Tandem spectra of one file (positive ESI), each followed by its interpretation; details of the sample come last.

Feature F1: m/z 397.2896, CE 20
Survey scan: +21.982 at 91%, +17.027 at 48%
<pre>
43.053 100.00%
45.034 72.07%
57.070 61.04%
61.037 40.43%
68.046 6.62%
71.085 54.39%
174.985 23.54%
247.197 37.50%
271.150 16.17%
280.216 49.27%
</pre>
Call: Formula candidates: C23H41O5+ (57% of fragment height). Small ions: 71.085 C5H11+, 57.070 C4H9+, 45.034 C2H5O+, 43.053 C3H7+. Retention time: 24.0 min.

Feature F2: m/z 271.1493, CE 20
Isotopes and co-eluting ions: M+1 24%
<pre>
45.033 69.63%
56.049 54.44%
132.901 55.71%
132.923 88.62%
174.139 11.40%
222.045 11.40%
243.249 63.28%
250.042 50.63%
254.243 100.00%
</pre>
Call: Small ions: 56.049 C3H6N+, 45.033 C2H5O+. Retention time: 24.0 min.

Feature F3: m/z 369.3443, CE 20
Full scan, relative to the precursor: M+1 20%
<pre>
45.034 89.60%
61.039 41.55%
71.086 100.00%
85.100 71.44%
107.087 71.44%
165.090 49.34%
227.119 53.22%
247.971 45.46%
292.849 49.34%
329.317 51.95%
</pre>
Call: Formula candidates: C22H45N2O2+ (48% of fragment height). The first would be C22H44N2O2 as [M+H]+. Under C22H45N2O2+: fragment formulas: 329.317 C19H41N2O2+, 165.090 C10H13O2+, 107.087 C8H11+, 85.100 C6H13+, 71.086 C5H11+, 45.034 C2H5O+. Retention time: 24.0 min.

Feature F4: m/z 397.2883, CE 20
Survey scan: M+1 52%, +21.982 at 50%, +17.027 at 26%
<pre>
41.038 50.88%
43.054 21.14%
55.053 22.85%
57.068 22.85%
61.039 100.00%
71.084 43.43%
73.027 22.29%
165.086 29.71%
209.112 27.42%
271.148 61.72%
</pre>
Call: Small ions: 73.027 C3H5O2+, 71.084 C5H11+, 57.068 C4H9+, 55.053 C4H7+, 43.054 C3H7+, 41.038 C3H5+. Retention time: 24.0 min.

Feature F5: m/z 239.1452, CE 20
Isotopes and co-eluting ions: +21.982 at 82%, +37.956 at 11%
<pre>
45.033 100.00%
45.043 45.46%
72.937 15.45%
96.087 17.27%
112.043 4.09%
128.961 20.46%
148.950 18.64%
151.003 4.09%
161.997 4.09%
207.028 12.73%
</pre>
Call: Ion formula C10H23O6+; adduct and structure open. This scan alone may not settle the call. Some main peaks are unassigned, so the spectrum may be mixed. Retention time: 24.0 min.

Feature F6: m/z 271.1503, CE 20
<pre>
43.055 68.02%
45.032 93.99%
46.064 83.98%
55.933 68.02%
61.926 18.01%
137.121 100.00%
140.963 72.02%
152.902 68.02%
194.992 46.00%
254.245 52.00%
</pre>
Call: Small ions: 46.064 C2H8N+, 45.032 C2H5O+, 43.055 C3H7+. Retention time: 24.0 min.

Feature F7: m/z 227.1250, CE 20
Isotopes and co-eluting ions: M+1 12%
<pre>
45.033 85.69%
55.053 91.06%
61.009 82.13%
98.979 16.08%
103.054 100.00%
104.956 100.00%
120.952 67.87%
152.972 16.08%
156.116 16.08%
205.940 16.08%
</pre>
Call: Small ions: 55.053 C4H7+, 45.033 C2H5O+. Retention time: 24.0 min.

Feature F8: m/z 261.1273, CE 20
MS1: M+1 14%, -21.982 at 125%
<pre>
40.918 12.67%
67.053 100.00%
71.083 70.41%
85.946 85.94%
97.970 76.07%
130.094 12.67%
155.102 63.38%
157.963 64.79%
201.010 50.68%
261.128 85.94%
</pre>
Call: Ion formula probably C10H22NaO6+. This ion alone may not settle the call. Some main peaks are unassigned, so the spectrum may be mixed. Retention time: 24.0 min.

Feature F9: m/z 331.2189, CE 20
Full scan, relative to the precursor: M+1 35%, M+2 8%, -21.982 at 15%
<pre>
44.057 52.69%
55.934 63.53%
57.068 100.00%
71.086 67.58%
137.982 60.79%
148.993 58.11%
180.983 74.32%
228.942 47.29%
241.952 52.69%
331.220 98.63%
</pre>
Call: Small ions: 71.086 C5H11+, 57.068 C4H9+. Retention time: 24.0 min.

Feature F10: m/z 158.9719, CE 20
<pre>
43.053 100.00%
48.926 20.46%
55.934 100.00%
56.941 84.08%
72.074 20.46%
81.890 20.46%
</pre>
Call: Reads as inorganic or metal-containing ion. Estimated probability 0.65. Retention time: 24.0 min.

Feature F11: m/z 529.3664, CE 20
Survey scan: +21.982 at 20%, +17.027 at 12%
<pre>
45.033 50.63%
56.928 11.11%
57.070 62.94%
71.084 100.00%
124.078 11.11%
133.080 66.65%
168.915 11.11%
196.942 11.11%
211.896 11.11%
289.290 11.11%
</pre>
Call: Small ions: 71.084 C5H11+, 57.070 C4H9+, 45.033 C2H5O+. Retention time: 24.0 min.

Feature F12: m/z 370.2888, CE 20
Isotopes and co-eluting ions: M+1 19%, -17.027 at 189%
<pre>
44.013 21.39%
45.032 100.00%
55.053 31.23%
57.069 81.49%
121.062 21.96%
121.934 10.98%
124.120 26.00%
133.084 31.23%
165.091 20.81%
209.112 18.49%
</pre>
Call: Formula candidates: C21H40NO4+ (52% of fragment height). Small ions: 57.069 C4H9+, 55.053 C4H7+, 45.032 C2H5O+. Retention time: 24.0 min.

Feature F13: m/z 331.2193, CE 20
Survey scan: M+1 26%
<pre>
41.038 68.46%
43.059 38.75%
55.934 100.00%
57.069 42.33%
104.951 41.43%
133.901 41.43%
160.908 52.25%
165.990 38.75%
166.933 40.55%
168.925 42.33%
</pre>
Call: Small ions: 57.069 C4H9+, 41.038 C3H5+. Retention time: 24.1 min.

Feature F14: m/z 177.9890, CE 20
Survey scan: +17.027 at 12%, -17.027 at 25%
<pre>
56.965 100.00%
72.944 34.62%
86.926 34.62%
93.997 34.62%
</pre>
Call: Reads as inorganic or metal-containing ion. Estimated probability 0.65. Retention time: 24.1 min.

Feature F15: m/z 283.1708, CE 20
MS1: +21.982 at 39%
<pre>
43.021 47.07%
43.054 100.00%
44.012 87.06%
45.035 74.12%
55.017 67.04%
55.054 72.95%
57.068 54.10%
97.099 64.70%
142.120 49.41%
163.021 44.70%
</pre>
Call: Small ions: 97.099 C7H13+, 55.054 C4H7+, 55.017 C3H3O+, 45.035 C2H5O+, 43.054 C3H7+. Retention time: 24.1 min.

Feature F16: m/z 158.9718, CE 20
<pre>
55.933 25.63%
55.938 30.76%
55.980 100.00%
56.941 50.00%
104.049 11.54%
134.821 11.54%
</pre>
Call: Reads as inorganic or metal-containing ion. This scan alone may not settle the call. Estimated probability 0.76. Retention time: 24.1 min.

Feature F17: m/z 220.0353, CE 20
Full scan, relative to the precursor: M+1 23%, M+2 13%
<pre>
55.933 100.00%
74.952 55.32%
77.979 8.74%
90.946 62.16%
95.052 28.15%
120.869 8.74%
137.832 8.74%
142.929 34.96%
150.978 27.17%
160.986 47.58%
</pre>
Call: Reads as inorganic or metal-containing ion. Estimated probability 0.65. Retention time: 24.1 min.

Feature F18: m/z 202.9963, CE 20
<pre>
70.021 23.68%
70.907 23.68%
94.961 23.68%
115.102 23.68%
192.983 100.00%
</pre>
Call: Reads as inorganic or metal-containing ion. Estimated probability 0.65. Retention time: 24.1 min.

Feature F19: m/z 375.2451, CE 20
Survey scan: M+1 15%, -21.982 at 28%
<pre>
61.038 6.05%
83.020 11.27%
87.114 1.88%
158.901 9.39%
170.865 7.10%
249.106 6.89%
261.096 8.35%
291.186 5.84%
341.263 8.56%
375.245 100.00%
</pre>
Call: Ion formula probably C21H36NaO4+. This ion alone may not settle the call. Retention time: 24.1 min.

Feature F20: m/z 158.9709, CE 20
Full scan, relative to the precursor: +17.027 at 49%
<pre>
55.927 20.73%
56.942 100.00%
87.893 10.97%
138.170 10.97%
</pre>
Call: Reads as inorganic or metal-containing ion. Estimated probability 0.65. Retention time: 24.1 min.

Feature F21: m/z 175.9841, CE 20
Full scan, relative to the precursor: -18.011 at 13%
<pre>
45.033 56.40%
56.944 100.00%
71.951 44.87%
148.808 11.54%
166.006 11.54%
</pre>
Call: Reads as inorganic or metal-containing ion. Estimated probability 0.65. Retention time: 24.1 min.

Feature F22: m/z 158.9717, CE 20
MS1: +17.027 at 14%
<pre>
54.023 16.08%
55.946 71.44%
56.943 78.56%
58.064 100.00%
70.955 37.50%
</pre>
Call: Reads as inorganic or metal-containing ion. Estimated probability 0.80. Retention time: 24.1 min.

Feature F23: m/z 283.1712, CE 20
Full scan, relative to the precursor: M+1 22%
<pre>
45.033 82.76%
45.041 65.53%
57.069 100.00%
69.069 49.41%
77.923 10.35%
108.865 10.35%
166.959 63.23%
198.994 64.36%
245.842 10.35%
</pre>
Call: Small ions: 69.069 C5H9+, 57.069 C4H9+, 45.033 C2H5O+. Retention time: 24.1 min.

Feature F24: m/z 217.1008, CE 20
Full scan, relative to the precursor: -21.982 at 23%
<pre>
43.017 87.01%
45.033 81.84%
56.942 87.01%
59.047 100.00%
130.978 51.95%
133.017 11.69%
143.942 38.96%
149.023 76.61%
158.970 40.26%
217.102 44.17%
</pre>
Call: Reads as inorganic or metal-containing ion. This scan alone may not settle the call. Estimated probability 0.76. Retention time: 24.1 min.

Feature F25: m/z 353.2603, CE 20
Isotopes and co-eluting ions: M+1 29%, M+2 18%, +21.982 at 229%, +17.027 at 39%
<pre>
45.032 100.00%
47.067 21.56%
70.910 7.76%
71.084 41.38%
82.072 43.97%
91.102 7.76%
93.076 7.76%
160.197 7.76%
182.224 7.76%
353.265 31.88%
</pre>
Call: Small ions: 71.084 C5H11+, 45.032 C2H5O+. Retention time: 24.1 min.

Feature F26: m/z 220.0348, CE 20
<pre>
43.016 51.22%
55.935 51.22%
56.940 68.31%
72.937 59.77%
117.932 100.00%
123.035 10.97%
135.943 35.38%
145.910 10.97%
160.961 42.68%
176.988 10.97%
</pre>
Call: Reads as inorganic or metal-containing ion. Estimated probability 0.80. Retention time: 24.1 min.

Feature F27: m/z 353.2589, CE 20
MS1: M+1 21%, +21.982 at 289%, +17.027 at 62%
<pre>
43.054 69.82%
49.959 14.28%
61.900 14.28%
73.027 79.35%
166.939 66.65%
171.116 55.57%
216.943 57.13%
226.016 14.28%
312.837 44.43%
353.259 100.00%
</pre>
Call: Small ions: 73.027 C3H5O2+, 43.054 C3H7+. Retention time: 24.1 min.

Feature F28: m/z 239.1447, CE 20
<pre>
41.039 5.03% (C3H5+ (loss of C7H18O6))
45.033 100.00% (C2H5O+ (loss of C8H18O5))
52.944 5.59%
63.044 36.87% (C2H7O2+ (loss of C8H16O4))
66.913 5.03%
73.027 40.23% (C3H5O2+ (loss of C7H18O4))
79.990 5.03%
155.002 11.18%
178.961 25.15%
198.027 29.05%
</pre>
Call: Likely formula C10H22O6 ([M+H]+, ion C10H23O6+). Class: Organooxygen compounds. This scan alone may not settle the call. Estimated probability 0.90. The spectrum may be mixed. Retention time: 24.1 min.
Candidates for C10H22O6 [M+H]+, with the chance of each: pentaethylene glycol, OCCOCCOCCOCCOCCO: 26%; something else: 74%

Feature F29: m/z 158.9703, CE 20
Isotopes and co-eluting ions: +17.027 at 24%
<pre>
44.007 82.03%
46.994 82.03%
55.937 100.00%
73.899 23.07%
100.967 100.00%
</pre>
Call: Reads as inorganic or metal-containing ion. This scan alone may not settle the call. Estimated probability 0.73. Retention time: 24.1 min.

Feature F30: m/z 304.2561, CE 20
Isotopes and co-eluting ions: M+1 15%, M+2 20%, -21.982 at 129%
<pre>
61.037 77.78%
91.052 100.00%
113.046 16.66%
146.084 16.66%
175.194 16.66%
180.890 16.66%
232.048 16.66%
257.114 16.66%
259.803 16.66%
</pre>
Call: Ion formula probably C18H35NNaO+. This ion alone may not settle the call. Some main peaks are unassigned, so the spectrum may be mixed. Retention time: 24.1 min.

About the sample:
Organism: Homo sapiens
Mass spectrometer: Bruker TIMS tof MS
Preparation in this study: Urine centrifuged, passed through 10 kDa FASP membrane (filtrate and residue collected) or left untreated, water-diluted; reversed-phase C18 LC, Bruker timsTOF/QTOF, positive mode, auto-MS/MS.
Material: urine
Extract: FASP filtrate
Sample: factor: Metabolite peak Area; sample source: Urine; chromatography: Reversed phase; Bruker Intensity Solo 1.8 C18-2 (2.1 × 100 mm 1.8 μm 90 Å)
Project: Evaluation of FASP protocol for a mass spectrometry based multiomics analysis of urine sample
